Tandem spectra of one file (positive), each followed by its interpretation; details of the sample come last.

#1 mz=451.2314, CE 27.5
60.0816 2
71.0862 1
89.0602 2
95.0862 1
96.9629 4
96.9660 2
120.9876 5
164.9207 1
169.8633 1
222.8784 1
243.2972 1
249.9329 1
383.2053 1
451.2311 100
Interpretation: Composition C22H36NaO8+; not identified further. This ion alone may not settle the call. Observed at 895 s.

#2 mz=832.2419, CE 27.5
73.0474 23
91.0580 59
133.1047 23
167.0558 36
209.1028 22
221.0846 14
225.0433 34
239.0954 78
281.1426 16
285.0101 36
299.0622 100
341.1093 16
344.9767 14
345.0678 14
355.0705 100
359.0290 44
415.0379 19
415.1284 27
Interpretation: Reads as siloxane background ion. Observed at 864 s.

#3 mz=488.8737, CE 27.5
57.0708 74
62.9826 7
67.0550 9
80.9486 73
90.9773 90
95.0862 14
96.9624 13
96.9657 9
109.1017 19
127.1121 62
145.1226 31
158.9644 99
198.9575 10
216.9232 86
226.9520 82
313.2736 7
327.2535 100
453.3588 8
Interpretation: Reads as salt cluster ion (C6O6ClF9Na5+). The spectrum may be mixed. Observed at 894 s.

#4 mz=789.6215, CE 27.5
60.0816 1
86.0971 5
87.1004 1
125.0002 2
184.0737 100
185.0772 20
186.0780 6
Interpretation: [M+H]+ of PC 36:1, C44H86NO8P. The selected precursor is its M+1 isotope peak. The spectrum may be mixed. Observed at 860 s.

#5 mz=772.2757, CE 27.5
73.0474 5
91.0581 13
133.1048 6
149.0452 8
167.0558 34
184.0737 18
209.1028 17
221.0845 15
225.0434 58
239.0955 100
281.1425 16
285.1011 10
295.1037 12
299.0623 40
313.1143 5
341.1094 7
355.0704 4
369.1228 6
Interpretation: Reads as siloxane background ion. A better scan would help confirm this. Observed at 901 s.

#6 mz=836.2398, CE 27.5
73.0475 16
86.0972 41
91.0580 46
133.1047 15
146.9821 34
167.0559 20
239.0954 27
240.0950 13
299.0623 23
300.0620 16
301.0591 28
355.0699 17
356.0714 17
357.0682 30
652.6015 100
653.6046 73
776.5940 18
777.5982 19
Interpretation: Fragments with one fitting formula: 86.0972 C5H12N+. Observed at 857 s.

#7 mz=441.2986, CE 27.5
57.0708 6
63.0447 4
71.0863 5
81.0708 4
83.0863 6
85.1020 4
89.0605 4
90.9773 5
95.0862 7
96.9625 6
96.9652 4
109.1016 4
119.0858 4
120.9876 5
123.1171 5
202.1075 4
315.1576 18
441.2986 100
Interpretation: Peaks explained: 315.1576 C17H24NaO4+, 123.1171 C9H15+, 95.0862 C7H11+, 83.0863 C6H11+, 71.0863 C5H11+, 57.0708 C4H9+. Tentatively Diisononyl phthalate, CC(C)CCCCCCOC(=O)c1ccccc1C(=O)OCCCCCCC(C)C or a related isomer (C26H42O4, [M+Na]+). Observed at 867 s.
Ranked candidates for C26H42O4 [M+Na]+: Diisononyl phthalate, CC(C)CCCCCCOC(=O)c1ccccc1C(=O)OCCCCCCC(C)C (60%); other (40%)

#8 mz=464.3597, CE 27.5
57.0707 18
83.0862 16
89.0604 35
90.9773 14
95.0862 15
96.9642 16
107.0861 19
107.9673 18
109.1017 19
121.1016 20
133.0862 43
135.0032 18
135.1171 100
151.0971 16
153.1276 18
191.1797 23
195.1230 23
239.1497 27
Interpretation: Ion formula probably C24H50NO7+. This spectrum alone may not be enough to confirm it. Observed at 900 s.
Ranked candidates for C24H46O7 [M+NH4]+: Tetraethylene glycol di(2-ethylhexanoate), CCCCC(CC)C(=O)OCCOCCOCCOCCOC(=O)C(CC)CCCC (48%); 2-[2-[2-(2-octanoyloxyethoxy)ethoxy]ethoxy]ethyl octanoate, CCCCCCCC(=O)OCCOCCOCCOCCOC(=O)CCCCCCC (3%); other (49%)

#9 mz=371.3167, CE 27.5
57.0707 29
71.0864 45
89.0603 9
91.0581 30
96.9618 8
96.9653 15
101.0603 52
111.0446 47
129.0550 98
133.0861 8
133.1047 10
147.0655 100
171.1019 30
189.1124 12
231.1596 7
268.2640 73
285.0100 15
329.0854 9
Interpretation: Fragments: 147.0655 C6H11O4+, 129.0550 C6H9O3+, 111.0446 C6H7O2+, 101.0603 C5H9O2+. [M+H]+ of C22H42O4; best candidate, uncertain: Di(2-ethylhexyl) adipate, CCCCC(CC)COC(=O)CCCCC(=O)OCC(CC)CCCC. The spectrum may be mixed. Observed at 883 s.
Ranked candidates for C22H42O4 [M+H]+: Di(2-ethylhexyl) adipate, CCCCC(CC)COC(=O)CCCCC(=O)OCC(CC)CCCC (67%); Dioctyl adipate, CCCCCCCCOC(=O)CCCCC(=O)OCCCCCCCC (8%); other (25%)

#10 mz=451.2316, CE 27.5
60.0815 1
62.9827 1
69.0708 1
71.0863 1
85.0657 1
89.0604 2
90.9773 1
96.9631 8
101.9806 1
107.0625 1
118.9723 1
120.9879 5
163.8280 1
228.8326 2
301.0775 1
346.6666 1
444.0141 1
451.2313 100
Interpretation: Composition C22H36NaO8+; not identified further. This ion alone may not settle the call. Observed at 849 s.

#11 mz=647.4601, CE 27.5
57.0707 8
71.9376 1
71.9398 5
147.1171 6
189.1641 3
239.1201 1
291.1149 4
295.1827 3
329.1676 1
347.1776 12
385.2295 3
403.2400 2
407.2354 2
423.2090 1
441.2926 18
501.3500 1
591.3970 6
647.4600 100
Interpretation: Fragment formulas: 347.1776 C20H28O3P+, 147.1171 C11H15+, 57.0707 C4H9+. [M+H]+ of C42H63O3P; best candidate, uncertain: Irgafos 168, CC(C)(C)c1ccc(OP(Oc2ccc(C(C)(C)C)cc2C(C)(C)C)Oc2ccc(C(C)(C)C)cc2C(C)(C)C)c(C(C)(C)C)c1. Likely class: Benzene and substituted derivatives. Observed at 868 s.
Ranked candidates for C42H63O3P [M+H]+: Irgafos 168, CC(C)(C)c1ccc(OP(Oc2ccc(C(C)(C)C)cc2C(C)(C)C)Oc2ccc(C(C)(C)C)cc2C(C)(C)C)c(C(C)(C)C)c1 (60%); tris(3,5-ditert-butylphenyl) phosphite, CC(C)(C)c1cc(OP(Oc2cc(C(C)(C)C)cc(C(C)(C)C)c2)Oc2cc(C(C)(C)C)cc(C(C)(C)C)c2)cc(C(C)(C)C)c1 (4%); other (36%)

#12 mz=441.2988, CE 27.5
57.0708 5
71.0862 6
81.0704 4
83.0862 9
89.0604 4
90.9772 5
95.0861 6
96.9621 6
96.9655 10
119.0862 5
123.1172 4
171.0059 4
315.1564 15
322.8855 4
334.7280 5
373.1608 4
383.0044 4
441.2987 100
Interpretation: Ion formula probably C26H42NaO4+. A better scan would help confirm this. Observed at 846 s.

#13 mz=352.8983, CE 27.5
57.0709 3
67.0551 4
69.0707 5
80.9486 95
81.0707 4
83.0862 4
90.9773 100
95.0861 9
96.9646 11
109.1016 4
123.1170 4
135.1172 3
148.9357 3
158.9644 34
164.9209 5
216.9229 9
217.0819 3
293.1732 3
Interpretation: Reads as inorganic or metal-containing ion. Observed at 878 s.

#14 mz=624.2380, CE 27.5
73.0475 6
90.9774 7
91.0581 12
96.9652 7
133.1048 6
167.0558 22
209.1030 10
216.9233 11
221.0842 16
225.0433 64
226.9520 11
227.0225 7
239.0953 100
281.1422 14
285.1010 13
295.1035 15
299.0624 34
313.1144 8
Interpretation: Reads as siloxane background ion. Observed at 846 s.

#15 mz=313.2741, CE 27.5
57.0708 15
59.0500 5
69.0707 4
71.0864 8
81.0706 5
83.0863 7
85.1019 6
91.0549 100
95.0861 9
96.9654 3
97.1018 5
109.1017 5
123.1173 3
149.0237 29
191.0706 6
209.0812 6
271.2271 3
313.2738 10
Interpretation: Fragments: 91.0549 C7H7+, 57.0708 C4H9+. Tentatively the lipid MG 16:0 (C19H38O4, [M+H-H2O]+). The spectrum may be mixed. Observed at 868 s.

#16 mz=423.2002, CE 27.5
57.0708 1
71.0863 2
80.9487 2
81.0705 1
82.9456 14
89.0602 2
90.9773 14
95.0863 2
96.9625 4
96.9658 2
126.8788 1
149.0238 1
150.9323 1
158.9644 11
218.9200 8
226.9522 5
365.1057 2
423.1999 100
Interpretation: Composition C20H32NaO8+; not identified further. This ion alone may not settle the call. Observed at 883 s.

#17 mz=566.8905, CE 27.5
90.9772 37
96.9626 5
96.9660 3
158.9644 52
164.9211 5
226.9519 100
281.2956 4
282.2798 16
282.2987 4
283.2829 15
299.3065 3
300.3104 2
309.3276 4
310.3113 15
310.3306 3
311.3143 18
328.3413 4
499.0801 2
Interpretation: Reads as salt cluster ion (C8O8F12Na5+). Observed at 883 s.

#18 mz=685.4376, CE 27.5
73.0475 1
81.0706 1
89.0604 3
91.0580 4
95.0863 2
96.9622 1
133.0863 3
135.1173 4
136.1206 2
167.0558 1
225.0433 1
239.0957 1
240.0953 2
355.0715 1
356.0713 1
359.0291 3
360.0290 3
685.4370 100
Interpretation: Composition C42H63NaO4P+; not identified further. This ion alone may not settle the call. Observed at 861 s.

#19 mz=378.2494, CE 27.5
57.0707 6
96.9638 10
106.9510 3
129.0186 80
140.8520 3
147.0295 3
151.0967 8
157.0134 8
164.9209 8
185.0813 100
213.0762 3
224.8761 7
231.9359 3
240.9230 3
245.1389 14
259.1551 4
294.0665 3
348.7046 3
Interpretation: Fragment formulas: 245.1389 C12H21O5+, 185.0813 C9H13O4+, 129.0186 C5H5O4+. Likely Tributyl citrate, CCCCOC(=O)CC(O)(CC(=O)OCCCC)C(=O)OCCCC (C18H32O7, [M+NH4]+). Likely class: Carboxylic acids and derivatives. Observed at 865 s.
Ranked candidates for C18H32O7 [M+NH4]+: Tributyl citrate, CCCCOC(=O)CC(O)(CC(=O)OCCCC)C(=O)OCCCC (72%); tris(2-methylpropyl) 2-hydroxypropane-1,2,3-tricarboxylate, CC(C)COC(=O)CC(O)(CC(=O)OCC(C)C)C(=O)OCC(C)C (5%); dibutyl 2-(1-butylperoxyethenyl)-2-hydroxybutanedioate, C=C(OOCCCC)C(O)(CC(=O)OCCCC)C(=O)OCCCC (3%); other (20%)

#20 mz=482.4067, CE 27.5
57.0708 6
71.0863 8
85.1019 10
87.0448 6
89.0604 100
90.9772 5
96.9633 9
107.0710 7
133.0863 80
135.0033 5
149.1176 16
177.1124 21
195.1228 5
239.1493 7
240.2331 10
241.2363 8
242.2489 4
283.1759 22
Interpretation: Fragments: 283.1759 C12H27O7+, 240.2331 C15H30NO+, 239.1493 C10H23O6+, 149.1176 C7H17O3+, 85.1019 C6H13+, 71.0863 C5H11+. Ion C25H56NO7+, likely [M+NH4]+ of C25H52O7; structure open. Observed at 846 s.
Ranked candidates for C25H52O7 [M+NH4]+: CCCCCCCCCCCCCOCCOCCOCCOCCOCCOCCO (24%); CCCCCCCCCCCC(C)OCCOCCOCCOCCOCCOCCO (in silico) (8%); other (68%)

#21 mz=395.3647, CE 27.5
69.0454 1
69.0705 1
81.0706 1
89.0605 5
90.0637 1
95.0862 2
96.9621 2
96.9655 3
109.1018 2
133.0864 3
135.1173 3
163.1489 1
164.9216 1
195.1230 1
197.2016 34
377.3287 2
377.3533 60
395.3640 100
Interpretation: Ion formula probably C24H47N2O2+. Observed at 876 s.
Ranked candidates for C24H46N2O2 [M+H]+: 1,14-diazacyclohexacosane-2,15-dione, O=C1CCCCCCCCCCCNC(=O)CCCCCCCCCCCN1 (35%); other (65%)

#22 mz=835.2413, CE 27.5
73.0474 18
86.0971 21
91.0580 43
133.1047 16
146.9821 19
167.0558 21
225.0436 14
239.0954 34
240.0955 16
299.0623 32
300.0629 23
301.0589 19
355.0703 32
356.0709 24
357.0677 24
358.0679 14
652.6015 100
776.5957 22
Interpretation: Fragments with one fitting formula: 86.0971 C5H12N+. Possible markers: 86.0971 (leucine or isoleucine immonium). Observed at 855 s.

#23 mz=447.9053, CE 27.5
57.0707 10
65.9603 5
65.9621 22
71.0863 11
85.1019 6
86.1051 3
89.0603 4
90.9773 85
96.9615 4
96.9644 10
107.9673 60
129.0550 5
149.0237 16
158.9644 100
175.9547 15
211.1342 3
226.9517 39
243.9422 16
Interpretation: Reads as inorganic or metal-containing ion. Observed at 903 s.

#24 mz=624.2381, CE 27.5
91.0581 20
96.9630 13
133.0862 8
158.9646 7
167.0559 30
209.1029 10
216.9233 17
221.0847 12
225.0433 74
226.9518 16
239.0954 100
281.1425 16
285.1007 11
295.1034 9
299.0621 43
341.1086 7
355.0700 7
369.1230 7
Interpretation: Reads as siloxane background ion. Observed at 884 s.

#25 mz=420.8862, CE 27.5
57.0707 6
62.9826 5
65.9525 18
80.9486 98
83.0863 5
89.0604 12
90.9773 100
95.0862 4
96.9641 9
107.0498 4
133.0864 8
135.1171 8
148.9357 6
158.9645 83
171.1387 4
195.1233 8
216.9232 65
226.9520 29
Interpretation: Reads as inorganic or metal-containing ion. Observed at 850 s.

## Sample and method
Sample origin: Homo sapiens
MS platform: Thermo Q Exactive Orbitrap
Preparation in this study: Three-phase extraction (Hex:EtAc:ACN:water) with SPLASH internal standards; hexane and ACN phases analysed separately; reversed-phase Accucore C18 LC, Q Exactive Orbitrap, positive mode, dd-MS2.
Run details: extract: acetonitrile phase (polar lipids); clinical group: healthy; material: adipose tissue; chromatography: Reversed phase; Thermo Accucore C18 (150 x 2.1mm,2.6um); extraction phase: ACN
Study: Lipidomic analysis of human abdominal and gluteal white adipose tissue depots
